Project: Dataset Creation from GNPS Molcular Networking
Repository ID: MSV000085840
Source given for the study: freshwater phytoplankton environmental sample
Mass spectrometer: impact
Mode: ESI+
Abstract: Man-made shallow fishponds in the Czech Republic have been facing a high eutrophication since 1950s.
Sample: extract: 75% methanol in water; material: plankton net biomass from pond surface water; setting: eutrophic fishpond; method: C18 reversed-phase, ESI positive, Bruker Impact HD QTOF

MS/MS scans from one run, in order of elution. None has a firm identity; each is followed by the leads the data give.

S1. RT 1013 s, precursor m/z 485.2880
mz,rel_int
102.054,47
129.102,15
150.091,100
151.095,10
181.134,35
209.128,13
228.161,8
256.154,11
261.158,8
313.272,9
Fragments with one fitting formula: 102.054 C4H8NO2+.

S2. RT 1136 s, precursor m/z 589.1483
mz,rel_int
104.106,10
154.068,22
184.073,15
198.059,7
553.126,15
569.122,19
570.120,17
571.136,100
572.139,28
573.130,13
Neutral losses: H2O to 571.136, 2 H2O to 553.126. Fragments with one fitting formula: 104.106 C5H14NO+.

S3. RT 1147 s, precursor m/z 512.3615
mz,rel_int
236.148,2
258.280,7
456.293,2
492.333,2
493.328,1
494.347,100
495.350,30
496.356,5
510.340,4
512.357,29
Neutral losses: H2O to 494.347. Ranked ion formulas (unconfirmed): C28H50NO7+, score 0.67. If C28H50NO7+: assigned ions: 494.347 C28H48NO6+, 258.280 C16H36NO+.

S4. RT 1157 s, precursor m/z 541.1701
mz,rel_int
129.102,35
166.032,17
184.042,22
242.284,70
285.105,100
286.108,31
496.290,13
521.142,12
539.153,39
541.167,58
Tentative composition C25H29N6O4S2+. A better scan would help confirm this.

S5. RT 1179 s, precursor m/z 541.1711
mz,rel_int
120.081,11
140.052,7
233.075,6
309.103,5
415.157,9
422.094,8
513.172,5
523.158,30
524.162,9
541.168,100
Ion C25H29N6O4S2+, likely [M+H]+ of C25H28N6O4S2; structure open. Estimated probability 0.79.
Assigned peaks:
- 541.168 precursor
- 523.158 C25H27N6O3S2+ (loss of H2O)
- 513.172 C24H29N6O3S2+ (loss of CO)
- 422.094 C17H20N5O4S2+
- 233.075 C12H13N2OS+
- 140.052 C7H10NS+
- 120.081 C8H10N+

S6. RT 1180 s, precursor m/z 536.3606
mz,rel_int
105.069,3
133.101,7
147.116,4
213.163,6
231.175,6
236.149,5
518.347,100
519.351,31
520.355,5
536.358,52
Tentative composition C30H50NO7+. Estimated probability 0.69.
Assigned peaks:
- 536.358 precursor
- 518.347 C30H48NO6+ (loss of H2O)
- 236.149 C10H22NO5+
- 231.175 C16H23O+
- 213.163 C16H21+
- 147.116 C11H15+
- 133.101 C10H13+

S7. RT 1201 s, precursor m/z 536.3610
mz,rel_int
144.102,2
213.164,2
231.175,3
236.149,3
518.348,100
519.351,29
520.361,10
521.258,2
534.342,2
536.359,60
Tentative composition C30H50NO7+. Estimated probability 0.69.
Assigned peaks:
- 536.359 precursor
- 518.348 C30H48NO6+ (loss of H2O)

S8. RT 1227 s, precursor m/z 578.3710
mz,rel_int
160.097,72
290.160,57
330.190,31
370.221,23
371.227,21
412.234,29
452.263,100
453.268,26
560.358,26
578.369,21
Neutral losses: H2O to 560.358. Ranked ion formulas (unconfirmed): C32H52NO8+, score 0.89. If C32H52NO8+: fragments: 560.358 C32H50NO7+, 452.263 C24H38NO7+, 412.234 C21H34NO7+, 370.221 C19H32NO6+, 330.190 C16H28NO6+, 290.160 C13H24NO6+, 160.097 C7H14NO3+.

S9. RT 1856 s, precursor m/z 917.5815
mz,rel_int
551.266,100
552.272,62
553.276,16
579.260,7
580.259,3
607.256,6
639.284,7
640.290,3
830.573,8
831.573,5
Tentative composition C56H77N4O7+. Estimated probability 0.68.
Ranked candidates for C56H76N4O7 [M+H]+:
- 17% C=Cc1c(C)c2cc3nc(c4c5nc(cc6[nH]c(cc1[nH]2)c(C)c6CC)C(C)=C5C(=O)OC4(OC)C(=O)OC)C(CCC(=O)OCC=C(C)CCCC(C)CCCC(C)CCCC(C)C)C3C
- 6% C=Cc1c2[nH]c(c1C)C=C1N=C(C(=C(O)C(=O)OC)C3=NC(=CC4=NC(=C2)C(C)=C4CC)C(C)=C3C(=O)OC)C(CCC(=O)OCC=C(C)CCCC(C)CCCC(C)CCCC(C)C)C1C
- 77% other
Assigned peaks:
- 830.573 C55H76NO5+ (loss of CHN3O2)
- 639.284 C36H39N4O7+
- 607.256 C35H35N4O6+
- 579.260 C34H35N4O5+
- 551.266 C33H35N4O4+

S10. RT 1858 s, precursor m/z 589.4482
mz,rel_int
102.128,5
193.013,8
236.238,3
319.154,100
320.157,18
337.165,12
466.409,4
Ion C36H61O6+, likely [M+H]+ of C36H60O6; structure open. Class: Benzene and substituted derivatives. Estimated probability 0.94.
Ranked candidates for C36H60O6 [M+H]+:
- 22% trinonyl benzene-1,2,4-tricarboxylate, CCCCCCCCCOC(=O)c1ccc(C(=O)OCCCCCCCCC)c(C(=O)OCCCCCCCCC)c1
- 17% tris(7-methyloctyl) benzene-1,2,4-tricarboxylate, CC(C)CCCCCCOC(=O)c1ccc(C(=O)OCCCCCCC(C)C)c(C(=O)OCCCCCCC(C)C)c1
- 3% trinonyl benzene-1,2,3-tricarboxylate, CCCCCCCCCOC(=O)c1cccc(C(=O)OCCCCCCCCC)c1C(=O)OCCCCCCCCC
- 58% other
Assigned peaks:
- 337.165 C18H25O6+
- 319.154 C18H23O5+
- 193.013 C9H5O5+
